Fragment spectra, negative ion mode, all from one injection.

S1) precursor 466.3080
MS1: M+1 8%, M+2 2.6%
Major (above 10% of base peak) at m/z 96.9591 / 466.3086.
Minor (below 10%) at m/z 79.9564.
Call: Composition C27H45O4S-; not identified further. What was isolated is the M+1 isotope of that ion. tR 2.6 min.

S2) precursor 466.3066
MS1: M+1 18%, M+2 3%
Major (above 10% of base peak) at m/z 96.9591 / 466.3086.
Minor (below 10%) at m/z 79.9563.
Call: Composition C27H45O4S-; not identified further. What was isolated is the M+1 isotope of that ion. tR 2.8 min.

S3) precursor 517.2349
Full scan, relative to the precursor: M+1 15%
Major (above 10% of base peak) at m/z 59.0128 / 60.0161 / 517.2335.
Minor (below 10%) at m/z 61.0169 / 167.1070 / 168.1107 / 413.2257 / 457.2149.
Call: Ion formula probably C28H35O9-. What was isolated is the M+2 isotope of that ion. tR 2.9 min.

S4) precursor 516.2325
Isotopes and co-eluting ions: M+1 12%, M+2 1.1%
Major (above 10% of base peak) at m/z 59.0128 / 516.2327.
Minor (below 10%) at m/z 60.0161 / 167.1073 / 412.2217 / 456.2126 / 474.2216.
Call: Ion formula probably C28H35O9-. What was isolated is the M+1 isotope of that ion. tR 3.0 min.

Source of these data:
Species: Homo sapiens
Instrument: Thermo Q Exactive HF hybrid Orbitrap
Study design: Global polar stool metabolomics in children at high risk of peanut allergy, comparing those who developed peanut allergy with those who stayed tolerant. Stool was sampled in infancy and again in mid-childhood from the same children.
Run details: clinical group: not peanut allergic (tolerant); material: feces; allergic infant: Tolerant 8 yrs; chromatography: HILIC; SeQuant ZIC-pHILIC (150 x 2.1 mm,5um)
Study: Stool global metabolite levels in peanut allergy (Part 2)
